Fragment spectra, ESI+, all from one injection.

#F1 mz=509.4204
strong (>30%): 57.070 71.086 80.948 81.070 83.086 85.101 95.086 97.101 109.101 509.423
Ion C31H57O5+, likely [M+H-H2O]+ of C31H58O6; structure open. Class: Glycerolipids. It comes off at 568 s.
Annotated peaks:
509.423 precursor
109.101 C8H13+
97.101 C7H13+
95.086 C7H11+
85.101 C6H13+
83.086 C6H11+
81.070 C6H9+
71.086 C5H11+
57.070 C4H9+

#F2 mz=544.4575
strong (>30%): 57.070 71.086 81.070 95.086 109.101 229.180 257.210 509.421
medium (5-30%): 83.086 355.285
Tentative composition C31H62NO6+. It comes off at 568 s.
Annotated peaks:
509.421 C31H57O5+ loss of H2O + NH3
355.285 C21H39O4+
257.210 C15H29O3+
229.180 C13H25O3+
109.101 C8H13+
95.086 C7H11+
83.086 C6H11+
81.070 C6H9+
71.086 C5H11+
57.070 C4H9+

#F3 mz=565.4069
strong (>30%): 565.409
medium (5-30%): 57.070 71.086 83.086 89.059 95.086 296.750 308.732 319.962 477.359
By mass alone: 95.086 C7H11+, 89.059 C4H9O2+, 83.086 C6H11+, 71.086 C5H11+, 57.070 C4H9+. Possible markers: 89.059 (polyethylene glycol unit). No formula scored well. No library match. It comes off at 564 s.

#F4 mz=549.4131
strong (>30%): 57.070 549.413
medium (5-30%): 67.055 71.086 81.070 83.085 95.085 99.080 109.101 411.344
Tentative composition C31H58NaO6+. It comes off at 610 s.
Annotated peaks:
549.413 precursor
411.344 C23H48NaO4+
109.101 C8H13+
99.080 C6H11O+
95.085 C7H11+
83.085 C6H11+
81.070 C6H9+
71.086 C5H11+
67.055 C5H7+
57.070 C4H9+

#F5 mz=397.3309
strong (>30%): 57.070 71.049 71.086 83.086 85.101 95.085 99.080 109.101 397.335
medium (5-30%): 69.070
Formula candidates: C24H45O4+ (90% of fragment height). If right, neutral C24H44O4, [M+H]+. Under C24H45O4+: fragment formulas: 109.101 C8H13+, 99.080 C6H11O+, 95.085 C7H11+, 85.101 C6H13+, 83.086 C6H11+, 71.086 C5H11+, 71.049 C4H7O+, 69.070 C5H9+, 57.070 C4H9+. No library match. It comes off at 558 s.

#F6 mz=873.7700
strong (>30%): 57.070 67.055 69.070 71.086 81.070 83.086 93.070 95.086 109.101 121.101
By mass alone: 121.101 C9H13+, 109.101 C8H13+, 95.086 C7H11+, 93.070 C7H9+, 83.086 C6H11+, 81.070 C6H9+, 71.086 C5H11+, 69.070 C5H9+, 67.055 C5H7+, 57.070 C4H9+. No formula scored well. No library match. It comes off at 636 s.

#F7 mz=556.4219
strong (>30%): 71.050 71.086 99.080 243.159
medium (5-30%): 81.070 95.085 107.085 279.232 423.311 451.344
Formula candidates: C31H58NO7+ (87% of fragment height). Under C31H58NO7+: fragment formulas: 423.311 C25H43O5+, 279.232 C18H31O2+, 243.159 C13H23O4+, 107.085 C8H11+, 99.080 C6H11O+, 95.085 C7H11+, 81.070 C6H9+, 71.086 C5H11+, 71.050 C4H7O+. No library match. It comes off at 558 s.

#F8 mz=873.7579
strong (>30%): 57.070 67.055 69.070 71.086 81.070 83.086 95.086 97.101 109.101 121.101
By mass alone: 121.101 C9H13+, 109.101 C8H13+, 97.101 C7H13+, 95.086 C7H11+, 83.086 C6H11+, 81.070 C6H9+, 71.086 C5H11+, 69.070 C5H9+, 67.055 C5H7+, 57.070 C4H9+. No formula scored well. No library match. It comes off at 576 s.

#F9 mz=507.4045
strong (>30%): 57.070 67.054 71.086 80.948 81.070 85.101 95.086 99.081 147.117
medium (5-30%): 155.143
Tentative composition C31H55O5+. It comes off at 557 s.
Annotated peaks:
155.143 C10H19O+
147.117 C11H15+
99.081 C6H11O+
95.086 C7H11+
85.101 C6H13+
81.070 C6H9+
71.086 C5H11+
67.054 C5H7+
57.070 C4H9+

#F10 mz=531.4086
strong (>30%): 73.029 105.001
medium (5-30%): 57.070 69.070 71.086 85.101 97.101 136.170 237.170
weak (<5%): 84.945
[M+H]+ of C30H58O5S; probably CCCCCCCCCCCCOC(=O)CCSCCC(=O)OCCCCCCC(O)CCCCC or a near isomer. Class: Carboxylic acids and derivatives. It comes off at 595 s.
Chance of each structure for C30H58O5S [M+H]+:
Didodecyl 3,3'-sulphinylbispropionate, CCCCCCCCCCCCOC(=O)CC[S+]([O-])CCC(=O)OCCCCCCCCCCCC (30%)
CCCCCCCCCCCCOC(=O)CCSCCC(=O)OCCCCCCC(O)CCCCC (5%)
CCCCCCCCCCCCOC(=O)CCSCC(O)C(=O)OCCCCCCCCCCCC (4%)
CC(C)CCCCCCCCCOC(=O)CC[S+]([O-])CCC(=O)OCCCCCCCCCC(C)C (in silico) (3%)
CCCCCCCCCCCCOC(=O)CCSCCC(=O)OCCCCCCCCCCCCO (in silico) (3%)
other (55%)
Annotated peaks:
237.170 C11H25O5+
105.001 C3H5O2S+
97.101 C7H13+
85.101 C6H13+
73.029 C3H5O2+
71.086 C5H11+
69.070 C5H9+
57.070 C4H9+

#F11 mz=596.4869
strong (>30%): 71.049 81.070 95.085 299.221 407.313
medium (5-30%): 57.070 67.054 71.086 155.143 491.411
Tentative composition C35H66NO6+. It comes off at 617 s.
Annotated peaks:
491.411 C31H55O4+
299.221 C17H31O4+
155.143 C10H19O+
95.085 C7H11+
81.070 C6H9+
71.086 C5H11+
71.049 C4H7O+
67.054 C5H7+
57.070 C4H9+

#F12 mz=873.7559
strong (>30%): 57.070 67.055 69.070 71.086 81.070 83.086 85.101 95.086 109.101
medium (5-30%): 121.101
Tentative composition C55H101O7+. It comes off at 606 s.
Annotated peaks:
121.101 C9H13+
109.101 C8H13+
95.086 C7H11+
85.101 C6H13+
83.086 C6H11+
81.070 C6H9+
71.086 C5H11+
69.070 C5H9+
67.055 C5H7+
57.070 C4H9+

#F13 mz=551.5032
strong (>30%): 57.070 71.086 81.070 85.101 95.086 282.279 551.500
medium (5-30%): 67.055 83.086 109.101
Tentative composition C35H67O4+. It comes off at 583 s.
Annotated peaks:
551.500 precursor
109.101 C8H13+
95.086 C7H11+
85.101 C6H13+
83.086 C6H11+
81.070 C6H9+
71.086 C5H11+
67.055 C5H7+
57.070 C4H9+

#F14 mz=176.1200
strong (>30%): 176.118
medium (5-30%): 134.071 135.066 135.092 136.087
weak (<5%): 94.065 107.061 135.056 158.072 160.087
By mass alone: 160.087 C9H10N3+, 136.087 C7H10N3+, 135.092 C8H11N2+, 134.071 C7H8N3+, 107.061 C6H7N2+, 94.065 C6H8N+. No formula scored well. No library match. It comes off at 609 s.

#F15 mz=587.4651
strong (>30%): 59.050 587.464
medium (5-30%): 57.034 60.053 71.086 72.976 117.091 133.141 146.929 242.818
By mass alone: 117.091 C6H13O2+, 59.050 C3H7O+, 57.034 C3H5O+. Formula candidates: C37H63O5+ (42% of fragment height). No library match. It comes off at 625 s.

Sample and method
Source given for the study: food fermentation metagenome
Instrument: Q Exactive
Preparation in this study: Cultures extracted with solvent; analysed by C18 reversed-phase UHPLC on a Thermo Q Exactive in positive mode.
Method: C18 RP-UHPLC positive, Q Exactive
Project: cheese cultures - Jan 2018
